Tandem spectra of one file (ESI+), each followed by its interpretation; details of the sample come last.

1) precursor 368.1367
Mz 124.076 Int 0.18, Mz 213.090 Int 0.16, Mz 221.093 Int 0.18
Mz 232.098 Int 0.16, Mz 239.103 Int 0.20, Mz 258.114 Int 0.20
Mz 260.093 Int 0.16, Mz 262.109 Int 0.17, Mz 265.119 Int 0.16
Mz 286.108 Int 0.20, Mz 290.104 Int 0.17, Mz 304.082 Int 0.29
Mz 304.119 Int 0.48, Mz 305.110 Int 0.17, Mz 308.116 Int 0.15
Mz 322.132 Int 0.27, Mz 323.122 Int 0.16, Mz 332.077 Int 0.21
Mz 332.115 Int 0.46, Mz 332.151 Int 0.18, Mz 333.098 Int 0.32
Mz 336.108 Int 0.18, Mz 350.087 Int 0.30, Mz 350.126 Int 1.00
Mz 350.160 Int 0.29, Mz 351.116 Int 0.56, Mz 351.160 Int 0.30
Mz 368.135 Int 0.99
Ion formula C17H22NO8+; adduct and structure open. tR 144 s.

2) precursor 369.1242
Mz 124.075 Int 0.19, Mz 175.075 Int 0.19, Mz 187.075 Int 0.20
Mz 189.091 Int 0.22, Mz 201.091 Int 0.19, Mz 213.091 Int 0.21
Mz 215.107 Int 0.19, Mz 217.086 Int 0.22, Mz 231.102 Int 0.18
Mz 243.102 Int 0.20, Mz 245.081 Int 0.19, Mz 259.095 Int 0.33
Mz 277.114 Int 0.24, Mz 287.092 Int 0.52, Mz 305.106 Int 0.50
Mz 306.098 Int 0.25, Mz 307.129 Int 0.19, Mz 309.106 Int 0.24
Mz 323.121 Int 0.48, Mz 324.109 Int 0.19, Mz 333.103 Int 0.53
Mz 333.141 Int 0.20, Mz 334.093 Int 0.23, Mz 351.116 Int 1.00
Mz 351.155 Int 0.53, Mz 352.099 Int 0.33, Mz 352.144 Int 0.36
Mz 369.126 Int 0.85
Likely metal adduct ion. (p = 0.52). tR 140 s.

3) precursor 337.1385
Mz 159.081 Int 0.03 (C11H11O+), Mz 161.096 Int 0.03 (C11H13O+), Mz 173.097 Int 0.03 (C12H13O+)
Mz 185.096 Int 0.04 (C13H13O+), Mz 187.112 Int 0.04 (C13H15O+), Mz 201.091 Int 0.03 (C13H13O2+)
Mz 203.107 Int 0.03 (C13H15O2+), Mz 230.118 Int 0.03 (C14H16NO2+), Mz 232.097 Int 0.03 (C13H14NO3+)
Mz 246.112 Int 0.03 (C14H16NO3+), Mz 248.128 Int 0.04 (C14H18NO3+), Mz 273.119 Int 0.06 (C12H19NO6+•)
Mz 274.106 Int 0.04 (C15H16NO4+), Mz 275.139 Int 0.04 (C15H19N2O3+), Mz 277.118 Int 0.06 (C14H17N2O4+)
Mz 291.095 Int 0.06, Mz 291.133 Int 0.13 (C15H19N2O4+), Mz 292.115 Int 0.04
Mz 293.150 Int 0.06 (C15H21N2O4+), Mz 296.113 Int 0.03 (C14H18NO6+), Mz 301.116 Int 0.06
Mz 305.113 Int 0.04 (C15H17N2O5+), Mz 309.144 Int 0.03 (C15H21N2O5+), Mz 319.091 Int 0.07
Mz 319.128 Int 0.29 (C16H19N2O5+), Mz 319.166 Int 0.06, Mz 320.110 Int 0.08
Mz 337.140 Int 1.00 (precursor)
Ion formula probably C16H21N2O6+. (p = 0.85). tR 142 s.

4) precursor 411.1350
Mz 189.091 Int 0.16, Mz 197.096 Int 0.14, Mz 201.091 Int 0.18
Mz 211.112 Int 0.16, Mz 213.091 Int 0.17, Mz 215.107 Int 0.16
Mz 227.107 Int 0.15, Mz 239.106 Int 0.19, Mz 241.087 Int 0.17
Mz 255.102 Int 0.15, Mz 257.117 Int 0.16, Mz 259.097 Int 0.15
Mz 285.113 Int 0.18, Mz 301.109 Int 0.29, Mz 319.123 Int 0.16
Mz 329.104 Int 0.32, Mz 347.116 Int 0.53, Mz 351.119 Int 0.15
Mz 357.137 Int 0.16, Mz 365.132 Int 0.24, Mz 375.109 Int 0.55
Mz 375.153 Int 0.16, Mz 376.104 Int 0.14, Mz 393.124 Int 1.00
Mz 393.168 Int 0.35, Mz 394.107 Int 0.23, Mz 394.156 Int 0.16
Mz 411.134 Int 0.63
Losses from the precursor: NH3 to 394.107, H2O to 393.124. Formula candidates: C19H21F2N2O6+ 0.08. tR 144 s.

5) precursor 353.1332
Mz 124.076 Int 0.08 (C7H10NO+), Mz 157.101 Int 0.08 (C12H13+), Mz 159.081 Int 0.08 (C11H11O+)
Mz 173.097 Int 0.12 (C12H13O+), Mz 187.076 Int 0.07 (C12H11O2+), Mz 199.112 Int 0.07 (C14H15O+)
Mz 201.090 Int 0.11 (C13H13O2+), Mz 215.107 Int 0.08 (C14H15O2+), Mz 229.086 Int 0.07 (C14H13O3+)
Mz 243.101 Int 0.14 (C15H15O3+), Mz 246.113 Int 0.08 (C14H16NO3+), Mz 247.099 Int 0.08
Mz 271.098 Int 0.12, Mz 275.100 Int 0.09 (C11H17NO7+•), Mz 289.114 Int 0.20 (C12H19NO7+•)
Mz 290.100 Int 0.10, Mz 291.134 Int 0.09 (C15H19N2O4+), Mz 293.112 Int 0.13 (C14H17N2O5+)
Mz 307.127 Int 0.27 (C15H19N2O5+), Mz 308.113 Int 0.07 (C15H18NO6+), Mz 317.109 Int 0.19
Mz 318.096 Int 0.09 (C16H16NO6+), Mz 335.083 Int 0.08, Mz 335.123 Int 0.77 (C16H19N2O6+)
Mz 335.162 Int 0.22, Mz 336.110 Int 0.17 (C16H18NO7+), Mz 336.147 Int 0.09
Mz 353.133 Int 1.00 (precursor)
Ion formula probably C16H21N2O7+. (p = 0.53). tR 142 s.

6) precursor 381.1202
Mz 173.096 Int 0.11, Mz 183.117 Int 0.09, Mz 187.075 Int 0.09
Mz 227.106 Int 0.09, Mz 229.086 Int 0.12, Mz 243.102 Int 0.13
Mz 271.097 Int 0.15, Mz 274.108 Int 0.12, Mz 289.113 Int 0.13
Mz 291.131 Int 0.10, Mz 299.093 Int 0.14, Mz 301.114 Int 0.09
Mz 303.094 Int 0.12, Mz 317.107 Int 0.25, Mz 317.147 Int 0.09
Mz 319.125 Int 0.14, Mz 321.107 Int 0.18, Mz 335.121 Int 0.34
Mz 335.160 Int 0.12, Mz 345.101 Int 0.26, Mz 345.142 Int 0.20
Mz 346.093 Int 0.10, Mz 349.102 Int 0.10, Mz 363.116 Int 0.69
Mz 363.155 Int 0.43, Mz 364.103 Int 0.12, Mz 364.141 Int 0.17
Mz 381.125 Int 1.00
Losses from the precursor: 2 H2O to 345.101. tR 140 s.

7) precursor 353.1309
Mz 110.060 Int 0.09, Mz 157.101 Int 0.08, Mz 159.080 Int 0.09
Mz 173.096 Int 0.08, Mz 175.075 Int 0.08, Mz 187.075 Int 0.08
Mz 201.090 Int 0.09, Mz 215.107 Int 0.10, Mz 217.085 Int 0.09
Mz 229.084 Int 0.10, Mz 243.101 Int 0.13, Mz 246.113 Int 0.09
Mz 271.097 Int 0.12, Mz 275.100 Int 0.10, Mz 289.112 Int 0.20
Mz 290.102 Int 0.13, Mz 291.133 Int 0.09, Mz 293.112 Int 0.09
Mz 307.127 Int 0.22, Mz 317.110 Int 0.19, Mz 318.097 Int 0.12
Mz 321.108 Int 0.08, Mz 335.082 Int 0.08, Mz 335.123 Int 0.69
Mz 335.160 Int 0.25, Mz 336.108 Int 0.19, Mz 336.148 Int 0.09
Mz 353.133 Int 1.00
Likely metal adduct ion. (p = 0.63). tR 144 s.

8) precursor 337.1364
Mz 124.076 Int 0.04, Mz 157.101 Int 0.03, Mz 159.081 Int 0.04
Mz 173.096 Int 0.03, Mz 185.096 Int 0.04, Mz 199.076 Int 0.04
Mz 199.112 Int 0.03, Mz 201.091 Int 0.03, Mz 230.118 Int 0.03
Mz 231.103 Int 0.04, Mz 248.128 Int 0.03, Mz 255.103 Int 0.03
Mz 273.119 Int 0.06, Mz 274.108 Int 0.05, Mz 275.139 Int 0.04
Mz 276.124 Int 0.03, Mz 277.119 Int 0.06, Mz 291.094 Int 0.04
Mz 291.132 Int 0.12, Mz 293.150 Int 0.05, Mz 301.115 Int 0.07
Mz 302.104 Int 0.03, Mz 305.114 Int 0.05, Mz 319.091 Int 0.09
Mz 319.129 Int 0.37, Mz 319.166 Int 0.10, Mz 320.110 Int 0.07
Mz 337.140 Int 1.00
Losses from the precursor: NH3 to 320.110, 2 H2O to 301.115, CH2O2 to 291.132, C2H6O to 291.094. Small ions: 157.101 C12H13+, 124.076 C7H10NO+. tR 141 s.

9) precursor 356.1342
Mz 124.076 Int 0.18 (C7H10NO+), Mz 181.050 Int 0.24 (C9H9O4+), Mz 203.106 Int 0.22 (C13H15O2+)
Mz 206.117 Int 0.17 (C12H16NO2+), Mz 246.078 Int 0.20, Mz 250.108 Int 0.17 (C13H16NO4+)
Mz 252.123 Int 0.36 (C13H18NO4+), Mz 264.087 Int 0.21 (C13H14NO5+), Mz 274.109 Int 0.31 (C15H16NO4+)
Mz 275.093 Int 0.19 (C15H15O5+), Mz 278.102 Int 0.26 (C14H16NO5+), Mz 292.084 Int 0.29
Mz 292.120 Int 0.40, Mz 293.106 Int 0.28, Mz 296.115 Int 0.27
Mz 303.088 Int 0.23 (C16H15O6+), Mz 310.093 Int 0.22 (C14H16NO7+), Mz 310.130 Int 0.34 (C15H20NO6+)
Mz 311.123 Int 0.25, Mz 320.077 Int 0.26, Mz 320.115 Int 0.62
Mz 320.152 Int 0.18, Mz 321.100 Int 0.50, Mz 338.086 Int 0.53
Mz 338.125 Int 1.00 (C16H20NO7+), Mz 338.160 Int 0.29, Mz 339.107 Int 0.59 (C16H19O8+)
Mz 356.136 Int 0.85 (precursor)
Ion formula probably C16H22NO8+. (p = 0.77). tR 140 s.

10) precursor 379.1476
Mz 83.049 Int 0.07 (C5H7O+), Mz 86.060 Int 0.10 (C4H8NO+), Mz 111.044 Int 0.08 (C6H7O2+)
Mz 124.076 Int 0.05 (C7H10NO+), Mz 125.060 Int 0.11 (C7H9O2+), Mz 128.071 Int 0.14 (C6H10NO2+)
Mz 152.071 Int 0.05 (C8H10NO2+), Mz 159.080 Int 0.05 (C11H11O+), Mz 184.097 Int 0.08 (C9H14NO3+)
Mz 202.107 Int 0.28 (C9H16NO4+), Mz 227.107 Int 0.05 (C15H15O2+), Mz 241.086 Int 0.05 (C15H13O3+)
Mz 269.080 Int 0.05 (C16H13O4+), Mz 297.114 Int 0.04, Mz 301.117 Int 0.07 (C16H17N2O4+)
Mz 315.089 Int 0.08, Mz 315.129 Int 0.11, Mz 317.149 Int 0.07 (C17H21N2O4+)
Mz 319.127 Int 0.05 (C16H19N2O5+), Mz 333.104 Int 0.09, Mz 333.142 Int 0.11
Mz 343.125 Int 0.12, Mz 347.125 Int 0.06 (C17H19N2O6+), Mz 361.099 Int 0.15
Mz 361.139 Int 0.30 (C18H21N2O6+), Mz 361.176 Int 0.06, Mz 362.128 Int 0.07
Mz 379.149 Int 1.00 (precursor)
Ion formula probably C18H23N2O7+. This scan alone may not settle the call. (p = 0.83). tR 145 s.

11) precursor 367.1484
Mz 143.085 Int 0.07 (C11H11+), Mz 157.101 Int 0.07 (C12H13+), Mz 159.081 Int 0.07 (C11H11O+)
Mz 173.096 Int 0.11 (C12H13O+), Mz 189.091 Int 0.08 (C12H13O2+), Mz 201.090 Int 0.11 (C13H13O2+)
Mz 213.092 Int 0.07 (C14H13O2+), Mz 215.106 Int 0.12 (C14H15O2+), Mz 229.086 Int 0.07 (C14H13O3+)
Mz 231.102 Int 0.07 (C14H15O3+), Mz 243.102 Int 0.07 (C15H15O3+), Mz 257.118 Int 0.08 (C16H17O3+)
Mz 275.096 Int 0.12, Mz 285.114 Int 0.11, Mz 289.114 Int 0.08 (C12H19NO7+•)
Mz 303.091 Int 0.14, Mz 303.128 Int 0.13, Mz 304.119 Int 0.08 (C16H18NO5+)
Mz 307.128 Int 0.08 (C15H19N2O5+), Mz 321.105 Int 0.18, Mz 321.141 Int 0.18
Mz 331.084 Int 0.09, Mz 331.125 Int 0.20, Mz 332.114 Int 0.08 (C17H18NO6+)
Mz 349.099 Int 0.34, Mz 349.139 Int 0.52 (C17H21N2O6+), Mz 350.129 Int 0.16
Mz 367.150 Int 1.00 (precursor)
Ion formula probably C17H23N2O7+. This scan alone may not settle the call. (p = 0.79). tR 145 s.

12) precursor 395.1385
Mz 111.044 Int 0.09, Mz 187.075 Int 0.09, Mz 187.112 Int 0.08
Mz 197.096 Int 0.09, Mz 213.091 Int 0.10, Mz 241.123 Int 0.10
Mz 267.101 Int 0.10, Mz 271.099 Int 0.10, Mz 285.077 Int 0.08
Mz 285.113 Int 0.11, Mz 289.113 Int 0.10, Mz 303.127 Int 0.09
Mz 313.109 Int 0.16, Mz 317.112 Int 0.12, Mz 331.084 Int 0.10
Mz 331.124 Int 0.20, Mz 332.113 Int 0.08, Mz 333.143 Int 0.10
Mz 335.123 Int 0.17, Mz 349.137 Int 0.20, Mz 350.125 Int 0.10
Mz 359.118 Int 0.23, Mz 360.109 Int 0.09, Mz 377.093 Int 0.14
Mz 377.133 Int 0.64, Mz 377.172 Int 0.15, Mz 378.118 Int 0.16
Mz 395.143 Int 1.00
Losses from the precursor: 2 H2O to 359.118, CH2O2 + H2O to 331.124. tR 143 s.

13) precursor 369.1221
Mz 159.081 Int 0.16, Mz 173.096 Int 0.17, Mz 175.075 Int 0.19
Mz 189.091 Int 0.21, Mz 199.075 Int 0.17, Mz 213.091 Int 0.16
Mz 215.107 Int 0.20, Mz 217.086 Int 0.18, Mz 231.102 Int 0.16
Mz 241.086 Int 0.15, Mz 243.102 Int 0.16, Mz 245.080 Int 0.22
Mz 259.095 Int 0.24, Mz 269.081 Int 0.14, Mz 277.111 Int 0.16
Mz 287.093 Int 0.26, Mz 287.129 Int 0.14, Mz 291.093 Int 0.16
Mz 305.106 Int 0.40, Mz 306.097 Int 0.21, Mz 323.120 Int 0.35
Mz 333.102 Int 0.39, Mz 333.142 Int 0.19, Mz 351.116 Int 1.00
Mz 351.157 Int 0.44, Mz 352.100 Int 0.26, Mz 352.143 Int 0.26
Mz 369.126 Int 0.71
Losses from the precursor: 2 H2O to 333.102, CH2O2 + H2O to 305.106. tR 139 s.

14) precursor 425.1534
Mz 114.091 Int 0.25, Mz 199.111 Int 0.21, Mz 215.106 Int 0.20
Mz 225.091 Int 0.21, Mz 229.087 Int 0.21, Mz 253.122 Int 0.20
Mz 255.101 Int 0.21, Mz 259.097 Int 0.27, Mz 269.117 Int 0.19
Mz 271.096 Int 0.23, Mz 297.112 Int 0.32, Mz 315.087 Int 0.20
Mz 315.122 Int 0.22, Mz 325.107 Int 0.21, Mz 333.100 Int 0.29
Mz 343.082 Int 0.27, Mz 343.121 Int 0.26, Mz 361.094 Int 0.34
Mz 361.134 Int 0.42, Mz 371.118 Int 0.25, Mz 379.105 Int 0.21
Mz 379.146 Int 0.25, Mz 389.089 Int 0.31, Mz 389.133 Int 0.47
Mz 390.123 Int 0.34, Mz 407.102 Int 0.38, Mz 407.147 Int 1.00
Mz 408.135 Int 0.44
Losses from the precursor: 2 H2O to 389.133. Small ions: 114.091 C6H12NO+. tR 144 s.

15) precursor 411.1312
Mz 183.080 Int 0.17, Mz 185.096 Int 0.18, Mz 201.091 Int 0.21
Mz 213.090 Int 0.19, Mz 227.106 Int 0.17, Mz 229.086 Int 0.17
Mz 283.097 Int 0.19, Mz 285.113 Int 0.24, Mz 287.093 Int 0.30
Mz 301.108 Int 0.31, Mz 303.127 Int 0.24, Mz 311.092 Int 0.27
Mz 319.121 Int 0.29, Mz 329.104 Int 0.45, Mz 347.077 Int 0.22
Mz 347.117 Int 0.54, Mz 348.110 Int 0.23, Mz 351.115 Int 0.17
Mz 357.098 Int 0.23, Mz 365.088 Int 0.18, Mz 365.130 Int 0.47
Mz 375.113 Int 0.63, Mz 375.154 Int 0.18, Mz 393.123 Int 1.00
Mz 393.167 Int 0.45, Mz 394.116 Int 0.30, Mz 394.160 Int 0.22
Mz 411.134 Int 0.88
Losses from the precursor: HCl to 375.154, C2H6O to 365.088, CH2O2 + H2O to 347.117. tR 141 s.

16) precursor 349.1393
Mz 109.065 Int 0.02 (C7H9O+), Mz 124.075 Int 0.02 (C7H10NO+), Mz 147.081 Int 0.02 (C10H11O+)
Mz 159.080 Int 0.03 (C11H11O+), Mz 161.096 Int 0.02 (C11H13O+), Mz 197.096 Int 0.02 (C14H13O+)
Mz 199.111 Int 0.03 (C14H15O+), Mz 201.091 Int 0.02 (C13H13O2+), Mz 215.106 Int 0.02 (C14H15O2+)
Mz 225.091 Int 0.02 (C15H13O2+), Mz 229.123 Int 0.03 (C15H17O2+), Mz 239.107 Int 0.02 (C16H15O2+)
Mz 257.117 Int 0.03 (C16H17O3+), Mz 285.118 Int 0.06, Mz 286.106 Int 0.03 (C16H16NO4+)
Mz 287.139 Int 0.05 (C16H19N2O3+), Mz 289.117 Int 0.05 (C15H17N2O4+), Mz 303.092 Int 0.03
Mz 303.133 Int 0.11 (C16H19N2O4+), Mz 305.149 Int 0.05 (C16H21N2O4+), Mz 313.114 Int 0.03
Mz 313.154 Int 0.03, Mz 317.114 Int 0.04 (C16H17N2O5+), Mz 331.091 Int 0.04
Mz 331.128 Int 0.20 (C17H19N2O5+), Mz 331.166 Int 0.08, Mz 332.112 Int 0.04 (C17H18NO6+)
Mz 349.139 Int 1.00 (precursor)
Ion formula C17H21N2O6+; adduct and structure open. This scan alone may not settle the call. (p = 0.91). tR 145 s.

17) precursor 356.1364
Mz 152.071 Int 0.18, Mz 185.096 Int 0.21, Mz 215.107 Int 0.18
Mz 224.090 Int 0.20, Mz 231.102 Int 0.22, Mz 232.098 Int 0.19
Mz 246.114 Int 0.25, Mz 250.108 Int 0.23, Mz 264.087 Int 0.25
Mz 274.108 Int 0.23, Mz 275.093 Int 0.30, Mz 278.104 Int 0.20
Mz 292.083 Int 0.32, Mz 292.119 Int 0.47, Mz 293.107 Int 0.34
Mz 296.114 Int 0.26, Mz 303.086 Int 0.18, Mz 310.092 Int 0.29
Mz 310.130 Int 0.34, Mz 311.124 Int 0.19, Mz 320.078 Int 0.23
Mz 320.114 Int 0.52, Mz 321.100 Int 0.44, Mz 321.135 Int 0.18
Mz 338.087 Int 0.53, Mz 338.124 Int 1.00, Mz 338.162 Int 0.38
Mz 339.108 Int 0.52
Losses from the precursor: H2O + NH3 to 321.100, CH2O2 to 310.130. tR 142 s.

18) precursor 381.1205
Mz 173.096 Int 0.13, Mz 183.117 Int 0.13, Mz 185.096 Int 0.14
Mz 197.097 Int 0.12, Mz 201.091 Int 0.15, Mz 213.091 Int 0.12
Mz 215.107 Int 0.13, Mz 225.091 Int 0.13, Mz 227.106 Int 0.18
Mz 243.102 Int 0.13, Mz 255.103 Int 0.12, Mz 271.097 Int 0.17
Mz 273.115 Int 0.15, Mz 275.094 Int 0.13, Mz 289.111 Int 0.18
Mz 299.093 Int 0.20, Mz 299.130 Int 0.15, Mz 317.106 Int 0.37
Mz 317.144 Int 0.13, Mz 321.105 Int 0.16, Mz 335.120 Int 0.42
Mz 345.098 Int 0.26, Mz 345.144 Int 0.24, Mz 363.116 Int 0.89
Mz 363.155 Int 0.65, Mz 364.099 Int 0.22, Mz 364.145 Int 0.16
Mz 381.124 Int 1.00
Losses from the precursor: HCl to 345.144, 2 H2O to 345.098. tR 144 s.

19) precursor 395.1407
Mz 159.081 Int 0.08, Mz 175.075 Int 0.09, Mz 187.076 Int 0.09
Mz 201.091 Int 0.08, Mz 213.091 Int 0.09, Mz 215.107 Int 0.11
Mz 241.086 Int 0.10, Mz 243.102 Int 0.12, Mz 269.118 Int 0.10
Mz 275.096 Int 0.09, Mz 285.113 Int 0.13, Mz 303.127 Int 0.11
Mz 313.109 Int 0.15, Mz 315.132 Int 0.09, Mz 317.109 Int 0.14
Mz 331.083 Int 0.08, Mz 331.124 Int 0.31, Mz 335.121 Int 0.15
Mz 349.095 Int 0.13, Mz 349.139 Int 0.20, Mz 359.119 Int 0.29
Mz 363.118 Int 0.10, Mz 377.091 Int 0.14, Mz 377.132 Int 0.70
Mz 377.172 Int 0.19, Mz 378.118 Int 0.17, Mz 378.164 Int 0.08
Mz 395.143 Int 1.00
Losses from the precursor: H2O to 377.132, 2 H2O to 359.119, C2H4O2 to 335.121, CH2O2 + H2O to 331.124. Formula candidates: C23H24O4P+ 0.62; C19H21F2N2O5+ 0.31. Assuming C23H24O4P+: assigned ions: 377.132 C23H22O3P+, 159.081 C11H11O+. tR 143 s.

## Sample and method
Source given for the study: environmental samples
Acquired on: Q Exactive
Sample: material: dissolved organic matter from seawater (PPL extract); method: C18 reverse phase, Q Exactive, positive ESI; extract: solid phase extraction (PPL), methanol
Study: Lab ETNP 2017 and 2018
MassIVE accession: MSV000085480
